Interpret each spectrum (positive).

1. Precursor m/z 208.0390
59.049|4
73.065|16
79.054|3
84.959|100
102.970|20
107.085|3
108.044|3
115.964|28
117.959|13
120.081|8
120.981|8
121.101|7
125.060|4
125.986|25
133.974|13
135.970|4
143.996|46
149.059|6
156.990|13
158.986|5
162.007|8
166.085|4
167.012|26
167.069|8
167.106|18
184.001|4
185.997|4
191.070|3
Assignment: Low-mass fragments fit 73.065 C4H9O+. No confident formula. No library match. RT = 8.3 min

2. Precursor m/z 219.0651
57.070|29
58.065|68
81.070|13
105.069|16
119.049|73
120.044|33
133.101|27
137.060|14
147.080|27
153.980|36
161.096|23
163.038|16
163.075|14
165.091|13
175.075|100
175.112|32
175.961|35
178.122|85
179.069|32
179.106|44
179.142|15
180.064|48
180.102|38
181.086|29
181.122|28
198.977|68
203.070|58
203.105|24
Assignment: Neutral losses: CO2 to 175.075. Ion formula probably C12H11O4+. Some main peaks are unassigned, so the spectrum may be mixed. RT = 8.5 min

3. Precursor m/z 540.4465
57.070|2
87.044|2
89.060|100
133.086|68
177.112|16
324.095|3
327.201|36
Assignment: [M+NH4]+ of C28H58O8; a weak lead is CCCCCCCCCCCCCCOCCOCCOCCOCCOCCOCCOCCO or something close to it. Class: Organooxygen compounds. Confidence 0.61. RT = 7.9 min.
Structure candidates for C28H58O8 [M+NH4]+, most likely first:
- 0.61 CCCCCCCCCCCCCCOCCOCCOCCOCCOCCOCCOCCO
- 0.39 other

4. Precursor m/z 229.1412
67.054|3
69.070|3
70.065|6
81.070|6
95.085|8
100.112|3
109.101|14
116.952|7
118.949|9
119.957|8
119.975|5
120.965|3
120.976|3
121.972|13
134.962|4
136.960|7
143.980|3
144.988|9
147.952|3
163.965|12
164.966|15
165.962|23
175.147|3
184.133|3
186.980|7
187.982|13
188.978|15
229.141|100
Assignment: Low-mass fragments fit 109.101 C8H13+, 100.112 C6H14N+, 70.065 C4H8N+. No confident formula. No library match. RT = 8.1 min

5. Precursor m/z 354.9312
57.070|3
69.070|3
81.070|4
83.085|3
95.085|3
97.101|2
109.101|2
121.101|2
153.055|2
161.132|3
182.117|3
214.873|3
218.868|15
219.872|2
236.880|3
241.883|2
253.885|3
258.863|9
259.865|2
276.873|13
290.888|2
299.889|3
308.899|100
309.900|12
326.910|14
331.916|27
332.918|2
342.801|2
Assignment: Reads as inorganic or metal-containing ion. Confidence 0.80. RT = 8.0 min

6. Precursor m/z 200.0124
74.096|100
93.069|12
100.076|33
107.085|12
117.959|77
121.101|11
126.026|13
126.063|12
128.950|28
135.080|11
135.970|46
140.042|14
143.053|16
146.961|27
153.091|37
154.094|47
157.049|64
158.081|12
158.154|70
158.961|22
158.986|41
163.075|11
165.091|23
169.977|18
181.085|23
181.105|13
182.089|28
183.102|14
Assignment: No confident formula. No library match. RT = 7.9 min

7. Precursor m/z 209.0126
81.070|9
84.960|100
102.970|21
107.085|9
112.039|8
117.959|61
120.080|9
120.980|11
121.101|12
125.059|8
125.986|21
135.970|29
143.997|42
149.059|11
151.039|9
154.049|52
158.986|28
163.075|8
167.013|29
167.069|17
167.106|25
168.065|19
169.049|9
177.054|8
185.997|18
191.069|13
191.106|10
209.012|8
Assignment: No confident formula. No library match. RT = 8.4 min

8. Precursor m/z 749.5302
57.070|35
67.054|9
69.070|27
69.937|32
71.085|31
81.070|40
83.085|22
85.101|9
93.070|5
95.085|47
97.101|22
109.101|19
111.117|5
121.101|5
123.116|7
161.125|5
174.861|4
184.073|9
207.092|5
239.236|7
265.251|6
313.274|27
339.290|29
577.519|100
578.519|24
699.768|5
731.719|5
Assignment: Ion formula probably C40H78O10P+. RT = 8.6 min

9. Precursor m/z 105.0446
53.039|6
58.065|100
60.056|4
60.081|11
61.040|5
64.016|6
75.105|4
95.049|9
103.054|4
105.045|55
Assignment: Ion formula probably C6H5N2+. This ion alone may not settle the call. RT = 8.6 min

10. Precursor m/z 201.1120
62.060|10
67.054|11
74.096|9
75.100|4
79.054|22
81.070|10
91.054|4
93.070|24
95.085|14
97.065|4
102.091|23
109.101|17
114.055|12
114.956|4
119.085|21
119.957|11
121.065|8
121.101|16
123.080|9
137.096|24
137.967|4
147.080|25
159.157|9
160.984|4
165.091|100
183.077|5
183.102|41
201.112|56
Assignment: Neutral losses: H2O to 183.102, 2 H2O to 165.091, 3 H2O to 147.080, CH2O2 + H2O to 137.096. Ion C10H17O4+, likely [M+H]+ of C10H16O4; structure open. Confidence 0.90. RT = 8.8 min

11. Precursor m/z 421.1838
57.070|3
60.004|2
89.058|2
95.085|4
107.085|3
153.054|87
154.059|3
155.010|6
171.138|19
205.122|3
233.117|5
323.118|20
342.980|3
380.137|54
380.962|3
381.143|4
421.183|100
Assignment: Ion C22H29O8+, likely [M+H]+ of C22H28O8; structure open. Confidence 0.83. RT = 8.3 min.
Structure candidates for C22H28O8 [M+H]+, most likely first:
- 0.05 Emerone A, Cc1oc(=O)c2c(c1C)OC1(C)C(O)C(=O)C3(O)C(C)(C)C(=O)CC3(O)C(C)C1C2
- 0.05 Aspertetranone C, Cc1oc(=O)c2c(c1C)OC1(C)C(C2)C(C)C2(O)CC(=O)C(C)(C)C(=O)C2(O)C1O
- 0.90 other

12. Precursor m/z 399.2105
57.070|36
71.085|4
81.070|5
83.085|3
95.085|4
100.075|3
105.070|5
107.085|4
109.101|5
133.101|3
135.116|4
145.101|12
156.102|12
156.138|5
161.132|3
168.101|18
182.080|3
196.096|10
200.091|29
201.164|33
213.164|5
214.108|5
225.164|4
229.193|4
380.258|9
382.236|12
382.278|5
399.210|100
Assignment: Low-mass fragments fit 156.138 C9H18NO+, 156.102 C8H14NO2+, 145.101 C11H13+, 109.101 C8H13+, 105.070 C8H9+, 81.070 C6H9+, 71.085 C5H11+, 57.070 C4H9+. No confident formula. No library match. RT = 8.3 min

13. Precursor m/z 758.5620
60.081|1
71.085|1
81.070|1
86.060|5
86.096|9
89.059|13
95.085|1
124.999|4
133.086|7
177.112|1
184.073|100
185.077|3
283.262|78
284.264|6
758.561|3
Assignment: Low-mass fragments fit 133.086 C6H13O3+, 89.059 C4H9O2+, 86.096 C5H12N+, 86.060 C4H8NO+. No confident formula. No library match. RT = 8.3 min

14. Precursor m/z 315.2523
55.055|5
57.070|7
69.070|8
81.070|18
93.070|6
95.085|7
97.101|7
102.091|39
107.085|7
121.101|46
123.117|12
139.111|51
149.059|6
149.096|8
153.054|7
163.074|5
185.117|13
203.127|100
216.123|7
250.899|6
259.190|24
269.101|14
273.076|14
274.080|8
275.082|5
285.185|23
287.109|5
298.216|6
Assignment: Neutral losses: C4H8 to 259.190. Tentatively Dibutyl sebacate, CCCCOC(=O)CCCCCCCCC(=O)OCCCC (C18H34O4, [M+H]+). Class: Fatty Acyls. Confidence 0.52. RT = 8.2 min.
Structure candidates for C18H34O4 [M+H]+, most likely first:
- 0.52 Dibutyl sebacate, CCCCOC(=O)CCCCCCCCC(=O)OCCCC
- 0.08 1-O-butyl 10-O-(2-methylpropyl) decanedioate, CCCCOC(=O)CCCCCCCCC(=O)OCC(C)C
- 0.04 10-octoxy-10-oxodecanoic acid, CCCCCCCCOC(=O)CCCCCCCCC(=O)O
- 0.03 bis(2-methylpropyl) decanedioate, CC(C)COC(=O)CCCCCCCCC(=O)OCC(C)C
- 0.33 other

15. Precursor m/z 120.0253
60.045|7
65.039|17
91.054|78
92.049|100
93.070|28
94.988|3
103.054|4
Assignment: No confident formula. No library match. RT = 8.0 min

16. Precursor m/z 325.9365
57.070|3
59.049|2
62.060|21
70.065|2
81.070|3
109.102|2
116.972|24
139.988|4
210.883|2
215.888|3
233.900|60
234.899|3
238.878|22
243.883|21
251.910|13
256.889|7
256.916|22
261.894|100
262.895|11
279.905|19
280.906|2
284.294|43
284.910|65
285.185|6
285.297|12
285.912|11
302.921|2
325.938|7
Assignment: Reads as inorganic or metal-containing ion. Confidence 0.80. RT = 8.8 min

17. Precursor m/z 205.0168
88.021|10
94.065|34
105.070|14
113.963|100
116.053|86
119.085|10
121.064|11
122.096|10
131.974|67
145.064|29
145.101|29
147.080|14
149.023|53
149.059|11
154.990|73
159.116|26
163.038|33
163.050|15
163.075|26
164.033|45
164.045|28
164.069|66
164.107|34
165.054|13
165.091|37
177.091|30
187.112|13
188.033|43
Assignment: No confident formula. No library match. RT = 8.1 min

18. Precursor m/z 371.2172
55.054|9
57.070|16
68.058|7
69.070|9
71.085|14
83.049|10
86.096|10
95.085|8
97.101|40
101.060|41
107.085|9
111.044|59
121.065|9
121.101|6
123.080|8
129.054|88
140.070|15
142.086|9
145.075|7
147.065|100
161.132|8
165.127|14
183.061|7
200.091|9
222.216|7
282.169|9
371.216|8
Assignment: Low-mass fragments fit 165.127 C11H17O+, 147.065 C6H11O4+, 140.070 C7H10NO2+, 129.054 C6H9O3+, 111.044 C6H7O2+, 101.060 C5H9O2+, 97.101 C7H13+, 57.070 C4H9+. Formula candidates: C18H31N2O6+ 0.38. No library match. RT = 8.3 min

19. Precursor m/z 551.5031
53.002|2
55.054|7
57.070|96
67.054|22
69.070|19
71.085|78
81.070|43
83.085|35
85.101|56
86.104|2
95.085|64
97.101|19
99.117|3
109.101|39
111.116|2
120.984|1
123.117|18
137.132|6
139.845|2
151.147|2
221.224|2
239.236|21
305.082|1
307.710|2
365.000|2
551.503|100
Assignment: Main product ions: 71.085 C5H11+, 57.070 C4H9+. Ion formula probably C35H67O4+. RT = 8.5 min

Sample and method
Instrument: Q Exactive
Study design: Nearly 200 Alternaria isolates from a citizen-science soil collection were cultured in duplicate on Cheerios solid medium and extracted with ethyl acetate. LC-MS/MS profiling was used to assess chemical feature and scaffold diversity across ITS-based clades.
Run type: blank
Method: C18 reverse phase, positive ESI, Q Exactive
Title: Chemical and Genetic Fungal Diversity
Keywords: LCMS, ALTERNARIA
Accession: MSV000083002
